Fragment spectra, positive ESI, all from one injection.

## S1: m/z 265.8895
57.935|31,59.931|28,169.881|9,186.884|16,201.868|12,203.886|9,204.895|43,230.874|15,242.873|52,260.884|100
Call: Likely inorganic or metal-containing ion. Confidence 0.80. Retention 358 s.

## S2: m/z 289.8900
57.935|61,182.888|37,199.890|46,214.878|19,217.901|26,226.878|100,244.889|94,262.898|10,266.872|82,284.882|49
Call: Likely inorganic or metal-containing ion. Confidence 0.80. Retention 359 s.

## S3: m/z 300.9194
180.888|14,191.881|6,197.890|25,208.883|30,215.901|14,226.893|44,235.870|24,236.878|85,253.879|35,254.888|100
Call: Likely inorganic or metal-containing ion. Confidence 0.80. Retention 371 s.

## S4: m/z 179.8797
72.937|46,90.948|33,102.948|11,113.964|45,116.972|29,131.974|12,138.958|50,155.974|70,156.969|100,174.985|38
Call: Likely inorganic or metal-containing ion. Confidence 0.80. Retention 392 s.

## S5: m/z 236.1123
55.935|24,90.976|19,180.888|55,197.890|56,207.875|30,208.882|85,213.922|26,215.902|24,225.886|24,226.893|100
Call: Likely inorganic or metal-containing ion. Confidence 0.80. Retention 409 s.

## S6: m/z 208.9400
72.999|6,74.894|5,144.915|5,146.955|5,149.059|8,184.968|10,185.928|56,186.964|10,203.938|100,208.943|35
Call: Likely inorganic or metal-containing ion. Confidence 0.80. Retention 446 s.

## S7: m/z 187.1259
50.078|4,83.085|28 C6H11+,88.021|100 C3H6NS+ loss of C6H13N,187.125|46 C9H19N2S+ precursor
Call: Ion C9H19N2S+, likely [M+H]+ of C9H18N2S; structure open. Confidence 0.83. Retention 588 s.
Chance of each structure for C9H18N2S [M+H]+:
  3-cyclohexyl-1,1-dimethylthiourea, CN(C)C(=S)NC1CCCCC1, p=0.14
  3-butyl-2,3,6,7-tetrahydro-1,4-thiazepin-5-amine, CCCCC1CSCCC(N)=N1, p=0.04
  other, p=0.82

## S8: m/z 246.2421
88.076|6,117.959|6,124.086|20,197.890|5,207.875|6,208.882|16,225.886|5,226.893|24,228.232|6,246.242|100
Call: Best ion formula, uncertain: C14H32NO2+. Retention 609 s.

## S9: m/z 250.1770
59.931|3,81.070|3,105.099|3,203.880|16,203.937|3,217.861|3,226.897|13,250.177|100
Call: Ion formula C13H25NNaO2+; adduct and structure open. Another ion of the same compound would help confirm this. Retention 617 s.

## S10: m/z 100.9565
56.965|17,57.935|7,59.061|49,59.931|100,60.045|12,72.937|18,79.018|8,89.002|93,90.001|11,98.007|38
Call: Not annotated. Retention 618 s.

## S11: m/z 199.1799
74.097|100 C4H12N+,90.976|61,91.054|24 C7H7+,92.057|6,100.075|31 C5H10NO+ loss of C6H13N,115.964|5,195.077|5,199.181|31 C11H23N2O+ precursor
Call: Best ion formula, uncertain: C11H23N2O+. Confidence 0.61. Retention 750 s.
Chance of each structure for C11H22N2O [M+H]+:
  3-cyclohexyl-1,1-diethylurea, CCN(CC)C(=O)NC1CCCCC1, p=0.30
  other, p=0.70

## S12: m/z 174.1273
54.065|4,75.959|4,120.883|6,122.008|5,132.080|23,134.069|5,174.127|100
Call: Ion C12H16N+, likely [M+H]+ of C12H15N; structure open. Retention 782 s.

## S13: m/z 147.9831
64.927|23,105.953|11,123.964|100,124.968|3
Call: Likely inorganic or metal-containing ion. Confidence 0.80. Retention 794 s.

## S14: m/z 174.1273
76.924|4,118.065|6 C8H8N+ loss of C4H8,132.081|21 C9H10N+ loss of C3H6,174.127|100 C12H16N+ precursor
Call: Ion C12H16N+, likely [M+H]+ of C12H15N; structure open. Confidence 0.90. Retention 813 s.

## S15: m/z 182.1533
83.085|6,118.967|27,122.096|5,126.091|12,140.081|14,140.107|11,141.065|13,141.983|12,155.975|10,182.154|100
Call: Best ion formula, uncertain: C11H20NO+. This spectrum alone may not be enough to confirm it. Retention 824 s.

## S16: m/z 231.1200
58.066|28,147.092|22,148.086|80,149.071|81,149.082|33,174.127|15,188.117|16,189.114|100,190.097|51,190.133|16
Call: Not annotated. Retention 826 s.

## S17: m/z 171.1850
55.055|4,60.045|4,72.045|30,83.086|11 C6H11+ loss of C4H12N2,89.071|46,100.112|100 C6H14N+ loss of C4H9N,111.091|8,114.091|4,128.143|25 C8H18N+ loss of C2H5N,130.159|4
Call: Ion C10H23N2+, likely [M+H]+ of C10H22N2; structure open. Confidence 0.86. Retention 831 s.

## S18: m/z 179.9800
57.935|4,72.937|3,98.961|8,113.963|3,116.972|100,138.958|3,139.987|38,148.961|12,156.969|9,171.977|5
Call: Likely inorganic or metal-containing ion. Confidence 0.80. Retention 838 s.

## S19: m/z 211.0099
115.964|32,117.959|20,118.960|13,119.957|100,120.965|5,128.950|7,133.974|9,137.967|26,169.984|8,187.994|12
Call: Likely inorganic or metal-containing ion. Confidence 0.80. Retention 838 s.

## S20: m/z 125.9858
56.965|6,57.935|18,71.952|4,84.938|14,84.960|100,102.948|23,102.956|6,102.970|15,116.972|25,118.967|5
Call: Likely inorganic or metal-containing ion. Confidence 0.80. Retention 844 s.

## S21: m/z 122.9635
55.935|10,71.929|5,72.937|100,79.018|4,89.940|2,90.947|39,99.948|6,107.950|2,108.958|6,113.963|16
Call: Likely inorganic or metal-containing ion. Confidence 0.80. Retention 849 s.

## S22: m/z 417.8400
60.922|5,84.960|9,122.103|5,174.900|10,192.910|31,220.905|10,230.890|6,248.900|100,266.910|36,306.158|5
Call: Likely inorganic or metal-containing ion. Confidence 0.80. Retention 853 s.

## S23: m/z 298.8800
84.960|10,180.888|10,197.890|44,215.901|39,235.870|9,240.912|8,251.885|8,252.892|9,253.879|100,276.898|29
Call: Likely inorganic or metal-containing ion. Confidence 0.80. Retention 858 s.

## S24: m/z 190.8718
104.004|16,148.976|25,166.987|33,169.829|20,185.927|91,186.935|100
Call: Likely inorganic or metal-containing ion. Confidence 0.80. Retention 873 s.

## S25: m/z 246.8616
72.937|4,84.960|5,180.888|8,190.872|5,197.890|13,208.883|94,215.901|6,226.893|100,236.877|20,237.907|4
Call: Likely inorganic or metal-containing ion. Confidence 0.80. Retention 878 s.

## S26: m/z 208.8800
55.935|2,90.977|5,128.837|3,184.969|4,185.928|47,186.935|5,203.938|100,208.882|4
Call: Likely inorganic or metal-containing ion. Confidence 0.80. Retention 886 s.

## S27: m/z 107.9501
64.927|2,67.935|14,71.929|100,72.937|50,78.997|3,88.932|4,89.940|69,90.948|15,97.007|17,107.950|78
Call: Likely inorganic or metal-containing ion. Confidence 0.80. Retention 890 s.

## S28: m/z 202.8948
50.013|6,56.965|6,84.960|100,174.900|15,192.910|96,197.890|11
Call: Likely inorganic or metal-containing ion. Confidence 0.80. Retention 892 s.

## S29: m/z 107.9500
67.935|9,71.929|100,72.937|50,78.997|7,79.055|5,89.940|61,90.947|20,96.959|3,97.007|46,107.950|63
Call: Likely inorganic or metal-containing ion. Confidence 0.80. Retention 921 s.

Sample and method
MS platform: Q Exactive
Study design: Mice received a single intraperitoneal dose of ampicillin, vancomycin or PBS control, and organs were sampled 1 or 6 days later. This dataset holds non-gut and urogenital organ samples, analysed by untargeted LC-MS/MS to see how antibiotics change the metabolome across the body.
Run type: blank
Dataset: ABX 3D Mouse Plates 22-28
MassIVE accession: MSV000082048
